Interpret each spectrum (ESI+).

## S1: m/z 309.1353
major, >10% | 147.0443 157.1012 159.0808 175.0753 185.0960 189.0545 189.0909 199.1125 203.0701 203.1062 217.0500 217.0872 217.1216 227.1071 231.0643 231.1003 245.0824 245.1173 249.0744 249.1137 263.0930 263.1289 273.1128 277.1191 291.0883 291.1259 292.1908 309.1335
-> Probably not a sample metabolite as such: calcium adduct ion, CaC13H26O4Na+. Confidence 0.61. RT 189 s.

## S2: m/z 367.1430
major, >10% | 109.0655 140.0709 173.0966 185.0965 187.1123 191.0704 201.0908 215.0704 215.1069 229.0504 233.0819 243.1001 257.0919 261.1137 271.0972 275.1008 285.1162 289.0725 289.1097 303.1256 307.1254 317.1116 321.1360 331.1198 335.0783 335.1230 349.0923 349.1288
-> Small ions: 109.0655 C7H9O+. RT 191 s.

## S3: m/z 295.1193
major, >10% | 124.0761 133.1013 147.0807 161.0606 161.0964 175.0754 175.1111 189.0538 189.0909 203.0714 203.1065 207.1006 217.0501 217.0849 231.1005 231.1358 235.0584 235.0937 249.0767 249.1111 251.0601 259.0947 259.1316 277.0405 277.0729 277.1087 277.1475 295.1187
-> Probably not a sample metabolite as such: calcium adduct ion, CaC12H24O4Na+. Confidence 0.55. RT 192 s.

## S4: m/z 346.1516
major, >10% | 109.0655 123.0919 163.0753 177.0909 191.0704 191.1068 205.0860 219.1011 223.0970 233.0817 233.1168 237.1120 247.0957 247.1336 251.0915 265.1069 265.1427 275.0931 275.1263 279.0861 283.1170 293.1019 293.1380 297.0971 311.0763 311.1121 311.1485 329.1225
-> Best ion formula, uncertain: C15H24NO8+. Another ion of the same compound would help confirm this. Confidence 0.71. RT 194 s.
Peak assignments: m/z 109.0655 C7H9O+; m/z 163.0753 C10H11O2+; m/z 177.0909 C11H13O2+; m/z 191.1068 C12H15O2+; m/z 205.0860 C12H13O3+; m/z 223.0970 C12H15O4+; m/z 233.0817 C13H13O4+; m/z 237.1120 C13H17O4+; m/z 251.0915 C13H15O5+ loss of C2H9NO3; m/z 265.1069 C14H17O5+ loss of CH7NO3; m/z 275.0931 C15H15O5+ loss of H9NO3; m/z 279.0861 C14H15O6+ loss of CH9NO2; m/z 293.1019 C15H17O6+ loss of 2 H2O + NH3; m/z 297.0971 C14H17O7+ loss of CH7NO

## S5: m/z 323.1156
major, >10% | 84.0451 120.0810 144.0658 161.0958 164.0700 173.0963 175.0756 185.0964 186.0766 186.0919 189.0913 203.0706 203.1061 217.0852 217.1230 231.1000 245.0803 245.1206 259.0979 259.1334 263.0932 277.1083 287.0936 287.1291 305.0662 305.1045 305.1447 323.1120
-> Candidate ion formulas, none certain: C17H15N4O3+ 0.12. Small ions: 144.0658 C6H10NO3+, 120.0810 C8H10N+, 84.0451 C4H6NO+. Commonly read as 120.0810 (phenylalanine immonium), 84.0451 (glutamate or glutamine fragment), though other structures fit. RT 195 s.

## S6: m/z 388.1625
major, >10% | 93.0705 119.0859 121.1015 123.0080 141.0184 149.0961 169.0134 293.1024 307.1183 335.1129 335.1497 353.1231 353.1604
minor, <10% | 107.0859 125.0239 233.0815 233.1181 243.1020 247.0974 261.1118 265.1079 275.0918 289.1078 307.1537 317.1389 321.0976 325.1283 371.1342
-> C17H26NO9+; most likely C17H22O9 as [M+NH4]+. No structure assigned. This scan alone may not settle the call. Confidence 0.83. RT 196 s.
Peak assignments: m/z 93.0705 C7H9+; m/z 107.0859 C8H11+; m/z 119.0859 C9H11+; m/z 121.1015 C9H13+; m/z 125.0239 C6H5O3+; m/z 141.0184 C6H5O4+; m/z 149.0961 C10H13O+; m/z 169.0134 C7H5O5+; m/z 233.1181 C14H17O3+; m/z 243.1020 C15H15O3+; m/z 247.0974 C14H15O4+; m/z 265.1079 C14H17O5+; m/z 275.0918 C15H15O5+; m/z 289.1078 C16H17O5+ loss of CH9NO4; m/z 293.1024 C15H17O6+ loss of C2H9NO3; m/z 307.1183 C16H19O6+ loss of CH7NO3; m/z 321.0976 C16H17O7+ loss of CH9NO2; m/z 325.1283 C16H21O7+ loss of CH5NO2; m/z 335.1129 C17H19O7+ loss of 2 H2O + NH3; m/z 353.1231 C17H21O8+ loss of H2O + NH3; m/z 371.1342 C17H23O9+ loss of NH3

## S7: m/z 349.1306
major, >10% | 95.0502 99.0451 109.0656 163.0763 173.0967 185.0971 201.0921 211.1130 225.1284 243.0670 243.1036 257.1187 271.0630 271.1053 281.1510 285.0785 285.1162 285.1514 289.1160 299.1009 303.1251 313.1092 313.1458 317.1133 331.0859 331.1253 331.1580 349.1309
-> Probably not a sample metabolite as such: calcium adduct ion, CaC15H23N3O4+. Confidence 0.52. RT 197 s.

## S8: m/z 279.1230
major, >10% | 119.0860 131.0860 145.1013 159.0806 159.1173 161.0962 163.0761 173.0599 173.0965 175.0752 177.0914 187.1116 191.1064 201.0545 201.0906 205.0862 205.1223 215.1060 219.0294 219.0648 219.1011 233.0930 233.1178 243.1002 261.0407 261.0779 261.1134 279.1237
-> Ion formula C15H19O5+; adduct and structure open. Confidence 1.00. RT 197 s.
Peak assignments: m/z 119.0860 C9H11+; m/z 131.0860 C10H11+; m/z 145.1013 C11H13+; m/z 159.0806 C11H11O+; m/z 159.1173 C12H15+; m/z 161.0962 C11H13O+; m/z 163.0761 C10H11O2+; m/z 173.0599 C11H9O2+; m/z 173.0965 C12H13O+; m/z 175.0752 C11H11O2+; m/z 177.0914 C11H13O2+; m/z 187.1116 C13H15O+ loss of C2H4O4; m/z 191.1064 C12H15O2+ loss of C3H4O3; m/z 201.0545 C12H9O3+ loss of C3H10O2; m/z 205.0862 C12H13O3+ loss of C3H6O2; m/z 205.1223 C13H17O2+ loss of C2H2O3; m/z 233.1178 C14H17O3+ loss of CH2O2; m/z 261.1134 C15H17O4+ loss of H2O; m/z 279.1237 C15H19O5+ precursor

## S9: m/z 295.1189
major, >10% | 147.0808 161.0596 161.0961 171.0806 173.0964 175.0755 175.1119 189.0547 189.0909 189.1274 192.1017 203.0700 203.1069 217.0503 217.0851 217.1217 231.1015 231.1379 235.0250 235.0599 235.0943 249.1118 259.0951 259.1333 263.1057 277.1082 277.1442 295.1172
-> C15H19O6+; most likely C15H18O6 as [M+H]+. No structure assigned. Confidence 0.88. RT 198 s.
Peak assignments: m/z 147.0808 C10H11O+; m/z 161.0596 C10H9O2+; m/z 161.0961 C11H13O+; m/z 171.0806 C12H11O+; m/z 173.0964 C12H13O+; m/z 175.0755 C11H11O2+; m/z 175.1119 C12H15O+; m/z 189.0547 C11H9O3+; m/z 189.0909 C12H13O2+; m/z 189.1274 C13H17O+; m/z 203.1069 C13H15O2+ loss of C2H4O4; m/z 217.0503 C12H9O4+ loss of C3H10O2; m/z 231.1015 C14H15O3+ loss of CH2O2 + H2O; m/z 235.0599 C12H11O5+ loss of C3H8O; m/z 277.1082 C15H17O5+ loss of H2O; m/z 295.1172 C15H19O6+ precursor
Chance of each structure for C15H18O6 [M+H]+: Merrilactone A, CC12OC3C4(C)C(=O)OCC4(C)C4(CC1O)OC(=O)CC324, p=0.10; none of these, p=0.90

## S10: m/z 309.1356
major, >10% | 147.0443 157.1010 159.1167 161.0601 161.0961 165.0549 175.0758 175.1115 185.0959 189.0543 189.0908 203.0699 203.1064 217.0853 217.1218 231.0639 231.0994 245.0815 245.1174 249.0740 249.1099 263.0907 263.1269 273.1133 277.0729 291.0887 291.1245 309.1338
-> Probably not a sample metabolite as such: calcium adduct ion, CaC13H26O4Na+. Confidence 0.61. RT 198 s.

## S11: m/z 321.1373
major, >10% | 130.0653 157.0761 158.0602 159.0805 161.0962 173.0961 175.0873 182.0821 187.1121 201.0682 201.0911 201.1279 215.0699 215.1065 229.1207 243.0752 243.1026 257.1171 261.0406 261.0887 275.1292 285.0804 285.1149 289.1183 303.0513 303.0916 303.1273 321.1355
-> Neutral losses: H2O to 303.1273. Small ions: 157.0761 C10H9N2+, 130.0653 C9H8N+. Commonly read as 130.0653 (indole methylene), though other structures fit. RT 199 s.

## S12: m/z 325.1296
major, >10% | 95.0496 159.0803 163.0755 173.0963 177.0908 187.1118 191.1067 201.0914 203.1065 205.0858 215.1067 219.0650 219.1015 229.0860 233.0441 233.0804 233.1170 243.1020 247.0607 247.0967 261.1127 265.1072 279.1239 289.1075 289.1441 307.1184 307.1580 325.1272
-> Reads as metal adduct ion. Confidence 0.54. RT 200 s.

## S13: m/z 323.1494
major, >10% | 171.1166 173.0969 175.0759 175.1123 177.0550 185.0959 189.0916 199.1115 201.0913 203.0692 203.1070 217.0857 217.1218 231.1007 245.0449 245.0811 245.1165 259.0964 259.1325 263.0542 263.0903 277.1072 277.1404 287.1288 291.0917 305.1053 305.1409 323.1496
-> C17H23O6+; most likely C17H22O6 as [M+H]+. No structure assigned. Confidence 0.83. RT 204 s.
Peak assignments: m/z 171.1166 C13H15+; m/z 173.0969 C12H13O+; m/z 175.0759 C11H11O2+; m/z 175.1123 C12H15O+; m/z 177.0550 C10H9O3+; m/z 185.0959 C13H13O+; m/z 189.0916 C12H13O2+; m/z 199.1115 C14H15O+; m/z 201.0913 C13H13O2+; m/z 203.1070 C13H15O2+; m/z 217.0857 C13H13O3+; m/z 245.0811 C14H13O4+ loss of C3H10O2; m/z 259.0964 C15H15O4+ loss of C2H8O2; m/z 259.1325 C16H19O3+ loss of CH2O2 + H2O; m/z 277.1072 C15H17O5+ loss of C2H6O; m/z 287.1288 C17H19O4+ loss of 2 H2O; m/z 305.1409 C17H21O5+ loss of H2O; m/z 323.1496 C17H23O6+ precursor

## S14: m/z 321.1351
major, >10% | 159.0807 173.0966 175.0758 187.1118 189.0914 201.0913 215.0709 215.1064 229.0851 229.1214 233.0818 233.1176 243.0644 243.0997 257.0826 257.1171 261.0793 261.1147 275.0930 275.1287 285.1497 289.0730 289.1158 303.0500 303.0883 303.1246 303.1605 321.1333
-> Best ion formula, uncertain: C17H21O6+. This scan alone may not settle the call. Confidence 0.81. RT 206 s.
Peak assignments: m/z 159.0807 C11H11O+; m/z 173.0966 C12H13O+; m/z 175.0758 C11H11O2+; m/z 187.1118 C13H15O+; m/z 189.0914 C12H13O2+; m/z 201.0913 C13H13O2+; m/z 215.0709 C13H11O3+; m/z 233.0818 C13H13O4+ loss of C4H8O2; m/z 233.1176 C14H17O3+ loss of C3H4O3; m/z 257.0826 C15H13O4+ loss of C2H8O2; m/z 257.1171 C16H17O3+ loss of CH2O2 + H2O; m/z 275.0930 C15H15O5+ loss of C2H6O; m/z 275.1287 C16H19O4+ loss of CH2O2; m/z 303.1246 C17H19O5+ loss of H2O; m/z 321.1333 C17H21O6+ precursor

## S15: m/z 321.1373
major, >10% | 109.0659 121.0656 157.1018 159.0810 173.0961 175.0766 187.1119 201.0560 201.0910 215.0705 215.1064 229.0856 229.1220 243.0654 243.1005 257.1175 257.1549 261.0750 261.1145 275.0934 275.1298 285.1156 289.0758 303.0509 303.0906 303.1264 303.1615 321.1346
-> Probably not a sample metabolite as such: calcium adduct ion, CaC14H26O4Na+. Confidence 0.58. RT 207 s.

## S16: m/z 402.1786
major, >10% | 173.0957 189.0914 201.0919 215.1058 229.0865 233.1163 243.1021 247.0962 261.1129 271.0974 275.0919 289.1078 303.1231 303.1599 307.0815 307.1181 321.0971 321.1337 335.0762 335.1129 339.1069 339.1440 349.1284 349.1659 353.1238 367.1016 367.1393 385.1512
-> Probably not a sample metabolite as such: calcium adduct ion, CaC17H32NO7+. Confidence 0.85. RT 208 s.

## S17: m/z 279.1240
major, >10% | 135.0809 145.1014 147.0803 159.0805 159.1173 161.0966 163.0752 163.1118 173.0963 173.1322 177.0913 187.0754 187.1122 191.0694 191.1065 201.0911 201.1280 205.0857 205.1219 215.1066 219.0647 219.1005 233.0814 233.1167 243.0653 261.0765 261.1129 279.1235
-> C15H19O5+; most likely C15H18O5 as [M+H]+. No structure assigned. Confidence 0.80. RT 209 s.
Peak assignments: m/z 135.0809 C9H11O+; m/z 145.1014 C11H13+; m/z 147.0803 C10H11O+; m/z 159.0805 C11H11O+; m/z 159.1173 C12H15+; m/z 161.0966 C11H13O+; m/z 163.0752 C10H11O2+; m/z 163.1118 C11H15O+; m/z 173.0963 C12H13O+; m/z 173.1322 C13H17+; m/z 177.0913 C11H13O2+; m/z 187.0754 C12H11O2+ loss of C3H8O3; m/z 187.1122 C13H15O+ loss of C2H4O4; m/z 191.1065 C12H15O2+ loss of C3H4O3; m/z 201.0911 C13H13O2+ loss of C2H6O3; m/z 201.1280 C14H17O+ loss of CH2O4; m/z 205.0857 C12H13O3+ loss of C3H6O2; m/z 215.1066 C14H15O2+ loss of CH2O2 + H2O; m/z 233.0814 C13H13O4+ loss of C2H6O; m/z 261.1129 C15H17O4+ loss of H2O; m/z 279.1235 C15H19O5+ precursor

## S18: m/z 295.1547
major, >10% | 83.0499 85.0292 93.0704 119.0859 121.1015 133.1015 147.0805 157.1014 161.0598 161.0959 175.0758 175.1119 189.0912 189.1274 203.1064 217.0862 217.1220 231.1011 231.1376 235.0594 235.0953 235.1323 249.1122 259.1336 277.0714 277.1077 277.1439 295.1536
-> C16H23O5+; most likely C16H22O5 as [M+H]+. No structure assigned. Confidence 0.73. RT 210 s.
Peak assignments: m/z 83.0499 C5H7O+; m/z 85.0292 C4H5O2+; m/z 93.0704 C7H9+; m/z 119.0859 C9H11+; m/z 121.1015 C9H13+; m/z 133.1015 C10H13+; m/z 147.0805 C10H11O+; m/z 157.1014 C12H13+; m/z 161.0598 C10H9O2+; m/z 161.0959 C11H13O+; m/z 175.0758 C11H11O2+; m/z 175.1119 C12H15O+; m/z 189.0912 C12H13O2+; m/z 189.1274 C13H17O+; m/z 203.1064 C13H15O2+ loss of C3H8O3; m/z 217.0862 C13H13O3+ loss of C3H10O2; m/z 249.1122 C14H17O4+ loss of C2H6O; m/z 259.1336 C16H19O3+ loss of 2 H2O; m/z 277.1439 C16H21O4+ loss of H2O; m/z 295.1536 C16H23O5+ precursor

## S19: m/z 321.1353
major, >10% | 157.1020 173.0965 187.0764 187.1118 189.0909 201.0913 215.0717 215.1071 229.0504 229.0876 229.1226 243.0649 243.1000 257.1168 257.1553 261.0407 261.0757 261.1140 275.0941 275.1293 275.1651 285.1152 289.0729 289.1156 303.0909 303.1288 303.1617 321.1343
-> Ion formula C17H21O6+; adduct and structure open. This scan alone may not settle the call. Confidence 0.93. RT 212 s.
Peak assignments: m/z 157.1020 C12H13+; m/z 173.0965 C12H13O+; m/z 187.0764 C12H11O2+; m/z 187.1118 C13H15O+; m/z 189.0909 C12H13O2+; m/z 201.0913 C13H13O2+; m/z 215.0717 C13H11O3+; m/z 215.1071 C14H15O2+; m/z 229.0876 C14H13O3+ loss of C3H8O3; m/z 229.1226 C15H17O2+ loss of C2H4O4; m/z 243.0649 C14H11O4+ loss of C3H10O2; m/z 261.0757 C14H13O5+ loss of C3H8O; m/z 261.1140 C15H17O4+ loss of C2H4O2; m/z 275.1293 C16H19O4+ loss of CH2O2; m/z 321.1343 C17H21O6+ precursor

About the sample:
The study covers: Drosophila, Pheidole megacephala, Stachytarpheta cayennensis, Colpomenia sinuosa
Instrument: Q Exactive
This injection: material: seawater dissolved organic matter; latitude and longitude as deposited: 21.62 N, 158.02 W; extract: methanol (100%); method: C18 reverse phase, positive mode, Q Exactive
Dataset: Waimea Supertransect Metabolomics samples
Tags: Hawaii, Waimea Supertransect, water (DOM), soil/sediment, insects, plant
